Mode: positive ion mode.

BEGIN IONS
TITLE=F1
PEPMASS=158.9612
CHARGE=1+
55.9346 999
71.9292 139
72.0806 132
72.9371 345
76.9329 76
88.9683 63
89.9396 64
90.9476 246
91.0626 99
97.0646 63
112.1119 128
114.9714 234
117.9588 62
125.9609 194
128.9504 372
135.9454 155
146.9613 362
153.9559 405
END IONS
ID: Likely inorganic or metal-containing ion. Estimated probability 0.80. RT = 4.6 min

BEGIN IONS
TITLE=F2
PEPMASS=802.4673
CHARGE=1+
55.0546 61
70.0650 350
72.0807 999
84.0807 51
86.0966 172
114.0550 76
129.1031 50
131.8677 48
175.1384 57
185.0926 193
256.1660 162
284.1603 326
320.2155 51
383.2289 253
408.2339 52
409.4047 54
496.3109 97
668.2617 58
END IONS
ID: Small ions: 114.0550 C5H8NO2+, 86.0966 C5H12N+, 84.0807 C5H10N+, 72.0807 C4H10N+, 70.0650 C4H8N+, 55.0546 C4H7+. RT = 4.4 min

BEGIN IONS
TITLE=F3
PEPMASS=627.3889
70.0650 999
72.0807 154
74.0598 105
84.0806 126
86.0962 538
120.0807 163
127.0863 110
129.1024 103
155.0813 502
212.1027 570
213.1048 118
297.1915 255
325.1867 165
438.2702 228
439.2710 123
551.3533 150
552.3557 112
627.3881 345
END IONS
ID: Ion C29H52N7O8+, likely [M+H]+ of C29H51N7O8; structure open. Class: Polypeptides. The selected precursor is its M+1 isotope peak. Estimated probability 0.82. RT = 4.5 min

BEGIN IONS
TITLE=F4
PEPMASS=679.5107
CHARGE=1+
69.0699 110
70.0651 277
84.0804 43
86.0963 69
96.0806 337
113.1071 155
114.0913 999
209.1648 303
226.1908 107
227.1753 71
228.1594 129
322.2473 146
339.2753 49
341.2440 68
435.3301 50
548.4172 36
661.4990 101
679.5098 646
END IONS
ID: [M+H]+ of C36H66N6O6, probably O=C1CCCCCNC(=O)CCCCCNC(=O)CCCCCNC(=O)CCCCCNC(=O)CCCCCNC(=O)CCCCCN1. Class: Lactams. Estimated probability 0.74. RT = 4.5 min.
Chance of each structure for C36H66N6O6 [M+H]+: O=C1CCCCCNC(=O)CCCCCNC(=O)CCCCCNC(=O)CCCCCNC(=O)CCCCCNC(=O)CCCCCN1 0.74; none of these 0.26
Annotated peaks: m/z 69.0699 C5H9+; m/z 70.0651 C4H8N+; m/z 84.0804 C5H10N+; m/z 86.0963 C5H12N+; m/z 96.0806 C6H10N+; m/z 113.1071 C6H13N2+; m/z 114.0913 C6H12NO+; m/z 209.1648 C12H21N2O+; m/z 226.1908 C12H24N3O+; m/z 227.1753 C12H23N2O2+; m/z 228.1594 C12H22NO3+; m/z 339.2753 C18H35N4O2+; m/z 661.4990 C36H65N6O5+ loss of H2O; m/z 679.5098 precursor

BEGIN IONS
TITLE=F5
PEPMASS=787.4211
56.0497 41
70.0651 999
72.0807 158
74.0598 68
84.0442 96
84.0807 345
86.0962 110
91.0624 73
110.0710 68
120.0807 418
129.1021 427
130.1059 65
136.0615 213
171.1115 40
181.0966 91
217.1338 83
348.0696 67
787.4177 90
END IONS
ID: Small ions: 136.0615 C5H6N5+, 129.1021 C6H13N2O+, 120.0807 C8H10N+, 110.0710 C5H8N3+, 86.0962 C5H12N+, 84.0807 C5H10N+, 84.0442 C4H6NO+, 74.0598 C3H8NO+, 72.0807 C4H10N+, 70.0651 C4H8N+. RT = 4.5 min

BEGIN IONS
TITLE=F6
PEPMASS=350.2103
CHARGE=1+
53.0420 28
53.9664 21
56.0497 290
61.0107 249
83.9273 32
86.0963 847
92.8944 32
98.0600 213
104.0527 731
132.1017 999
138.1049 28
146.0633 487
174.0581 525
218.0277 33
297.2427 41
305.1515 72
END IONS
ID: Candidate ion formulas, none certain: C15H32N3O4S+, score 0.75. If right, neutral C15H31N3O4S, [M+H]+. If C15H32N3O4S+: main product ions: 305.1515 C13H25N2O4S+, 174.0581 C7H12NO2S+, 146.0633 C6H12NOS+, 132.1017 C6H14NO2+, 104.0527 C4H10NS+, 98.0600 C5H8NO+, 86.0963 C5H12N+, 61.0107 C2H5S+, 56.0497 C3H6N+. RT = 4.6 min

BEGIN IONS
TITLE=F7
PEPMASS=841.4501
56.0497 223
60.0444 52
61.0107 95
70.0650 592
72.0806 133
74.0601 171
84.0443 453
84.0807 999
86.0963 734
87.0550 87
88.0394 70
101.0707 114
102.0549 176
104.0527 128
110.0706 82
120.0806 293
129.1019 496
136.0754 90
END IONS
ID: Small ions: 136.0754 C8H10NO+, 129.1019 C6H13N2O+, 120.0806 C8H10N+, 110.0706 C5H8N3+, 102.0549 C4H8NO2+, 101.0707 C4H9N2O+, 88.0394 C3H6NO2+, 87.0550 C3H7N2O+, 86.0963 C5H12N+, 84.0807 C5H10N+, 84.0443 C4H6NO+, 74.0601 C3H8NO+, 72.0806 C4H10N+, 70.0650 C4H8N+, 60.0444 C2H6NO+, 56.0497 C3H6N+. RT = 4.6 min

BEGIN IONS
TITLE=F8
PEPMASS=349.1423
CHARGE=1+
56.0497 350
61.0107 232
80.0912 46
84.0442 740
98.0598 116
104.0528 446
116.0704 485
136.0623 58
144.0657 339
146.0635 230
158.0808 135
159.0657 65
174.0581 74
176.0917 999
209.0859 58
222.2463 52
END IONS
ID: Mass differences fit C8H13NO5 to 146.0635. Candidate ion formulas, none certain: C14H25N2O6S+, score 0.61. If right, neutral C14H24N2O6S, [M+H]+. If C14H25N2O6S+: fragment formulas: 176.0917 C7H14NO4+, 174.0581 C7H12NO2S+, 159.0657 C7H11O4+, 158.0808 C7H12NO3+, 146.0635 C6H12NOS+, 144.0657 C6H10NO3+, 116.0704 C5H10NO2+, 104.0528 C4H10NS+, 98.0598 C5H8NO+, 84.0442 C4H6NO+, 61.0107 C2H5S+, 56.0497 C3H6N+. RT = 4.4 min

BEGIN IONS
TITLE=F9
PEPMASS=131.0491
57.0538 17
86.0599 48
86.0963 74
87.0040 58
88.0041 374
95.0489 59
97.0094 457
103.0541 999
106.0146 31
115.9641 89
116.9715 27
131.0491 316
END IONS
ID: Tentatively Cinnamic acid, O=C(O)C=Cc1ccccc1 (C9H8O2, [M+H-H2O]+). Estimated probability 0.68. RT = 4.5 min.
Chance of each structure for C9H8O2 [M+H-H2O]+: Cinnamic acid, O=C(O)C=Cc1ccccc1 0.68; none of these 0.32
Annotated peaks: m/z 103.0541 C8H7+ loss of CO; m/z 131.0491 precursor

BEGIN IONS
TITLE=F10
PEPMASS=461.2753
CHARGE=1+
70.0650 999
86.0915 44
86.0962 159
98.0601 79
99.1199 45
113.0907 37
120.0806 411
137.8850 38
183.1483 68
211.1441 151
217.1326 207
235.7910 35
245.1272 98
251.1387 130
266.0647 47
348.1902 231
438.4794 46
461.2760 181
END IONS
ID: [M+H]+ of C24H36N4O5; a weak lead is CC(C)CC(C)NC(=O)C(Cc1ccccc1)NC(=O)C1CCCN1C(=O)C(N)CC(=O)O or something close to it. Estimated probability 0.52. RT = 4.6 min.
Annotated peaks: m/z 70.0650 C4H8N+; m/z 86.0962 C5H12N+; m/z 98.0601 C5H8NO+; m/z 120.0806 C8H10N+; m/z 183.1483 C10H19N2O+; m/z 211.1441 C11H19N2O2+; m/z 217.1326 C13H17N2O+; m/z 245.1272 C14H17N2O2+; m/z 251.1387 C13H19N2O3+; m/z 348.1902 C18H26N3O4+ loss of C6H11NO; m/z 461.2760 precursor

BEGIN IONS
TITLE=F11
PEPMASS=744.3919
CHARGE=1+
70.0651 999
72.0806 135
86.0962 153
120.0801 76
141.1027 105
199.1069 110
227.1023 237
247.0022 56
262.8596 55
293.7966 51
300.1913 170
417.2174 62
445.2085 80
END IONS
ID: Small ions: 120.0801 C8H10N+, 86.0962 C5H12N+, 72.0806 C4H10N+, 70.0651 C4H8N+. RT = 4.6 min

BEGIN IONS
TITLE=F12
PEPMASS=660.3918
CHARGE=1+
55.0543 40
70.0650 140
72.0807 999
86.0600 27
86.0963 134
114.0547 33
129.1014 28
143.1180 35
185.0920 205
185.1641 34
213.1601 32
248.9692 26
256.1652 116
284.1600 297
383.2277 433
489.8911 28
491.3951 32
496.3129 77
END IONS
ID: Tentative composition C29H54N7O10+. This spectrum alone may not be enough to confirm it. Estimated probability 0.53. RT = 4.6 min.
Annotated peaks: m/z 70.0650 C4H8N+; m/z 72.0807 C4H10N+; m/z 86.0963 C5H12N+; m/z 185.0920 C8H13N2O3+; m/z 256.1652 C12H22N3O3+; m/z 284.1600 C13H22N3O4+

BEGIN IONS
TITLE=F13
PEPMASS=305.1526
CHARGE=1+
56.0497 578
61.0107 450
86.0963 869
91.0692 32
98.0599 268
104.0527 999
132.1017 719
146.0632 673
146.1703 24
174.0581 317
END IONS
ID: [M+H]+ of C13H24N2O4S; a weak lead is N-acetyl-methionyl-leucine, CSCCC(NC(C)=O)C(=O)NC(CC(C)C)C(=O)O or something close to it. Class: Carboxylic acids and derivatives. Estimated probability 0.51. RT = 4.6 min.
Chance of each structure for C13H24N2O4S [M+H]+: N-acetyl-methionyl-leucine, CSCCC(NC(C)=O)C(=O)NC(CC(C)C)C(=O)O 0.42; N-acetyl-methionyl-isoleucine, CCC(C)C(NC(=O)C(CCSC)NC(C)=O)C(=O)O 0.10; none of these 0.48
Annotated peaks: m/z 56.0497 C3H6N+; m/z 61.0107 C2H5S+; m/z 86.0963 C5H12N+; m/z 98.0599 C5H8NO+; m/z 104.0527 C4H10NS+; m/z 132.1017 C6H14NO2+ loss of C7H11NO2S; m/z 146.0632 C6H12NOS+ loss of C7H13NO3; m/z 174.0581 C7H12NO2S+ loss of C6H13NO2

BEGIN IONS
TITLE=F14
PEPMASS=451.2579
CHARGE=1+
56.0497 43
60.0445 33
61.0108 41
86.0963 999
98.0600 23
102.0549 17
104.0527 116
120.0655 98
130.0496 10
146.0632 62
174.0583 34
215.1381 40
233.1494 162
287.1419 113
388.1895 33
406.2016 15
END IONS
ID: Candidate ion formulas, none certain: C27H35N2O4+, score 0.58; C19H39N4O6S+, score 0.10. If right, neutral C27H34N2O4, [M+H]+. If C27H35N2O4+: peaks explained: 287.1419 C21H19O+, 233.1494 C10H21N2O4+, 120.0655 C4H10NO3+, 86.0963 C5H12N+, 56.0497 C3H6N+. RT = 4.6 min

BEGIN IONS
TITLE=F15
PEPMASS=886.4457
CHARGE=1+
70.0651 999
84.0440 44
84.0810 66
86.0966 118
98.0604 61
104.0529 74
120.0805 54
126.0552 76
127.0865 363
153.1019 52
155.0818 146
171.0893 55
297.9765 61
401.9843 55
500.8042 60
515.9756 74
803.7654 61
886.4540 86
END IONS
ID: Small ions: 155.0818 C7H11N2O2+, 153.1019 C8H13N2O+, 127.0865 C6H11N2O+, 126.0552 C6H8NO2+, 120.0805 C8H10N+, 98.0604 C5H8NO+, 86.0966 C5H12N+, 84.0810 C5H10N+, 70.0651 C4H8N+. RT = 4.6 min

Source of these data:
Organism or sample type: Mus musculus
MS platform: Q Exactive
Genotype: wild type
Material: liver
Extract: 70% methanol
Project: BAAT knockout mouse metabolome
